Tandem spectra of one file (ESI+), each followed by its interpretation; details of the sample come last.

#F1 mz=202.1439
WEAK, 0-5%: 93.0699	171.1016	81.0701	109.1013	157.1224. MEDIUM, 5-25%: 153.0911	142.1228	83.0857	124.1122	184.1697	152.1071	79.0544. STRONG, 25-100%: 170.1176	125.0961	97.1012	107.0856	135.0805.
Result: Small ions: 170.1176 C9H16NO2+, 142.1228 C8H16NO+, 125.0961 C8H13O+, 124.1122 C8H14N+, 97.1012 C7H13+, 83.0857 C6H11+. Formula: undetermined. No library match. tR 5.6 min.

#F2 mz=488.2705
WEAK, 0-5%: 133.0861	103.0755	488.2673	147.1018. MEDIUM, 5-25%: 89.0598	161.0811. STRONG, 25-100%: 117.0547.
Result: Small ions: 161.0811 C7H13O4+, 117.0547 C5H9O3+, 89.0598 C4H9O2+. Formula: undetermined. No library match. tR 5.5 min.

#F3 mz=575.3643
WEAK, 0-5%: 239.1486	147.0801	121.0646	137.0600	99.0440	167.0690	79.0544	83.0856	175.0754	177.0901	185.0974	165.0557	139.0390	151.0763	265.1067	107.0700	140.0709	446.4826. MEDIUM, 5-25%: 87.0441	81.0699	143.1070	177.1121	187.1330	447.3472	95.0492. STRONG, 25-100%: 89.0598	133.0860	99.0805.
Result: Small ions: 143.1070 C8H15O2+, 133.0860 C6H13O3+, 99.0805 C6H11O+, 95.0492 C6H7O+, 89.0598 C4H9O2+, 87.0441 C4H7O2+, 81.0699 C6H9+. Formula: undetermined. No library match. tR 5.4 min.

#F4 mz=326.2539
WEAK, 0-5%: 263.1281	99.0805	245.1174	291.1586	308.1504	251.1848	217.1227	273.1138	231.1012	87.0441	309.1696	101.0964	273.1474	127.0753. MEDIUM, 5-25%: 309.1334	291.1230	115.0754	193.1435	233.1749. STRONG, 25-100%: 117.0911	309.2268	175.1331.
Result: Small ions: 117.0911 C6H13O2+, 115.0754 C6H11O2+. Formula: undetermined. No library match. tR 5.5 min.

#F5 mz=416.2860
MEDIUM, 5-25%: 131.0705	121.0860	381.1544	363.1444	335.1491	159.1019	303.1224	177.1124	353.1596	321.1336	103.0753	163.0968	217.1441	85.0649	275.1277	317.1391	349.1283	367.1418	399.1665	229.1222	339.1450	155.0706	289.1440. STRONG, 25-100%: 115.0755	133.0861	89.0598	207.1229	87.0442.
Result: Small ions: 163.0968 C7H15O4+, 159.1019 C8H15O3+, 155.0706 C8H11O3+, 133.0861 C6H13O3+, 131.0705 C6H11O3+, 121.0860 C5H13O3+, 115.0755 C6H11O2+, 103.0753 C5H11O2+, 89.0598 C4H9O2+, 87.0442 C4H7O2+, 85.0649 C5H9O+. Formula: undetermined. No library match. tR 5.5 min.

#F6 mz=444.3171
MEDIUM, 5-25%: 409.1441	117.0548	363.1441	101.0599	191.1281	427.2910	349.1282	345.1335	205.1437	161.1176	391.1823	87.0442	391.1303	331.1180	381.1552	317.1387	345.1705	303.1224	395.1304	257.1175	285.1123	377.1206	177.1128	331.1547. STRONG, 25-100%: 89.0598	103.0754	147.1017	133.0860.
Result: Small ions: 161.1176 C8H17O3+, 147.1017 C7H15O3+, 133.0860 C6H13O3+, 117.0548 C5H9O3+, 103.0754 C5H11O2+, 101.0599 C5H9O2+, 89.0598 C4H9O2+, 87.0442 C4H7O2+. Formula: undetermined. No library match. tR 5.4 min.

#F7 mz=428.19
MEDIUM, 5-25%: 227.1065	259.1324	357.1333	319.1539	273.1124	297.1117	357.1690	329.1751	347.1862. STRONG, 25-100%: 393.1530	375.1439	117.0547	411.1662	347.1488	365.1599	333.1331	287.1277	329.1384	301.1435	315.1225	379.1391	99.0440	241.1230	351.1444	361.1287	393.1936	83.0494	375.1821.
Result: Small ions: 117.0547 C5H9O3+, 99.0440 C5H7O2+, 83.0494 C5H7O+. Formula: undetermined. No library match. tR 5.5 min.

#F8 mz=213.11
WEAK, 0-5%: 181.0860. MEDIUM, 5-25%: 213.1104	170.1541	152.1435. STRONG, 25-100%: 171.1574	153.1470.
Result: Formula: undetermined. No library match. tR 5.5 min.

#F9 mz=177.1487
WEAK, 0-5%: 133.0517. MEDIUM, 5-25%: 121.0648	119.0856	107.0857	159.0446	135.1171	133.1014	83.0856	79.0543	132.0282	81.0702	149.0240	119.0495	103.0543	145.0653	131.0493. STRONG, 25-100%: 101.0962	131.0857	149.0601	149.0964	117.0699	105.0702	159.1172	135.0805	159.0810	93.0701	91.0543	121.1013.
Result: Small ions: 101.0962 C6H13O+. Formula: undetermined. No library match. tR 5.6 min.

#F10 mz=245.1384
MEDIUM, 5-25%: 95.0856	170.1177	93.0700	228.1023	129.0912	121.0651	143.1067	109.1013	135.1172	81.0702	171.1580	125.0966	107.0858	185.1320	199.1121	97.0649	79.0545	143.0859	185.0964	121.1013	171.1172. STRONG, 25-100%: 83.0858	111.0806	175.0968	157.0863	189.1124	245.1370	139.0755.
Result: Small ions: 170.1177 C9H16NO2+, 157.0863 C8H13O3+, 143.1067 C8H15O2+, 135.1172 C10H15+, 129.0912 C7H13O2+, 125.0966 C8H13O+, 121.1013 C9H13+, 111.0806 C7H11O+, 109.1013 C8H13+, 107.0858 C8H11+, 97.0649 C6H9O+, 95.0856 C7H11+, 93.0700 C7H9+, 83.0858 C6H11+, 81.0702 C6H9+, 79.0545 C6H7+. Formula: undetermined. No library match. tR 5.6 min.

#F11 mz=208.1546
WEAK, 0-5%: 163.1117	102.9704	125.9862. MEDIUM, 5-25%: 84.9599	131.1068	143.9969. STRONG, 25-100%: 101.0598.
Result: Small ions: 131.1068 C7H15O2+. Formula: undetermined. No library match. tR 5.5 min.

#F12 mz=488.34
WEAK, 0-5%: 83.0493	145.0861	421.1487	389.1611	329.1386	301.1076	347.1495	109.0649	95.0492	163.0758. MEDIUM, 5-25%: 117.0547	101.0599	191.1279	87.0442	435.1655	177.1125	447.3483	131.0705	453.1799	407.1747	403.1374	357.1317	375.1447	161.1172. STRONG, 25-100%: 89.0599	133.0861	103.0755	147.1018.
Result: Small ions: 161.1172 C8H17O3+, 147.1018 C7H15O3+, 133.0861 C6H13O3+, 131.0705 C6H11O3+, 117.0547 C5H9O3+, 103.0755 C5H11O2+, 101.0599 C5H9O2+, 89.0599 C4H9O2+, 87.0442 C4H7O2+. Formula: undetermined. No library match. tR 5.5 min.

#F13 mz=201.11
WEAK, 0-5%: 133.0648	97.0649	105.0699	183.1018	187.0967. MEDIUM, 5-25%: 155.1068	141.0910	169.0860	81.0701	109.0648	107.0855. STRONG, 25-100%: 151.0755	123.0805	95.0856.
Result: Formula: undetermined. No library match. tR 5.4 min.

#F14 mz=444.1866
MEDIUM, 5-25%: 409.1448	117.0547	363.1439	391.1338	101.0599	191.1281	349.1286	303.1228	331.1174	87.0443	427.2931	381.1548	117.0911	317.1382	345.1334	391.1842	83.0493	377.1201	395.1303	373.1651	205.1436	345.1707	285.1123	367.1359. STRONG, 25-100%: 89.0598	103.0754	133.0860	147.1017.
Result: Small ions: 147.1017 C7H15O3+, 133.0860 C6H13O3+, 117.0911 C6H13O2+, 117.0547 C5H9O3+, 103.0754 C5H11O2+, 101.0599 C5H9O2+, 89.0598 C4H9O2+, 87.0443 C4H7O2+, 83.0493 C5H7O+. Formula: undetermined. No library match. tR 5.4 min.

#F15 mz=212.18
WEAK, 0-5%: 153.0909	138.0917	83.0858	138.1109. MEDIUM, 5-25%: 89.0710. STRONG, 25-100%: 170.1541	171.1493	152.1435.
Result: Formula: undetermined. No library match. tR 5.5 min.

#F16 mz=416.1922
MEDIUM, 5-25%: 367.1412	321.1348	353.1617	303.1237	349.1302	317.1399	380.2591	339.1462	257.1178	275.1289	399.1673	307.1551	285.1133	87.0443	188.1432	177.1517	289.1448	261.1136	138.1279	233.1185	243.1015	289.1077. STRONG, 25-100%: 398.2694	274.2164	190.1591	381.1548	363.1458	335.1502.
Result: Small ions: 138.1279 C9H16N+, 87.0443 C4H7O2+. Formula: undetermined. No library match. tR 5.4 min.

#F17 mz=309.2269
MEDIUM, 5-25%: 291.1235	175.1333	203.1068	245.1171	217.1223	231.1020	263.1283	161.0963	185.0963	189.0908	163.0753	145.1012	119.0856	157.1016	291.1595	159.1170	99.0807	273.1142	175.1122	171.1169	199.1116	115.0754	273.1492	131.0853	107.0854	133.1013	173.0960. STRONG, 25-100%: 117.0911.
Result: Small ions: 117.0911 C6H13O2+, 107.0854 C8H11+, 99.0807 C6H11O+. Formula: undetermined. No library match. tR 5.4 min.

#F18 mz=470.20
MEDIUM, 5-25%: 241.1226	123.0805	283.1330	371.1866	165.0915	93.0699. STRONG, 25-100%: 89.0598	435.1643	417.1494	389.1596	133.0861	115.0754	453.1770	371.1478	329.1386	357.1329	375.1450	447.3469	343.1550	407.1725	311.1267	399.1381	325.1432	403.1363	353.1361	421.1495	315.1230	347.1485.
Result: Small ions: 165.0915 C10H13O2+, 133.0861 C6H13O3+, 123.0805 C8H11O+, 115.0754 C6H11O2+, 93.0699 C7H9+, 89.0598 C4H9O2+. Formula: undetermined. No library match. tR 5.4 min.

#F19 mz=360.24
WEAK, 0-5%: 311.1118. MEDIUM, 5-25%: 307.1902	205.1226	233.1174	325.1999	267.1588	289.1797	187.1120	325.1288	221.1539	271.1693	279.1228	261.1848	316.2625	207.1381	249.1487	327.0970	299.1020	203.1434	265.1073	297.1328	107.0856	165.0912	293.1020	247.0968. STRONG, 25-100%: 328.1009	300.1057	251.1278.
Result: Small ions: 107.0856 C8H11+. Formula: undetermined. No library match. tR 5.4 min.

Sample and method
Source given for the study: environmental samples
Mass spectrometer: Q Exactive
Sample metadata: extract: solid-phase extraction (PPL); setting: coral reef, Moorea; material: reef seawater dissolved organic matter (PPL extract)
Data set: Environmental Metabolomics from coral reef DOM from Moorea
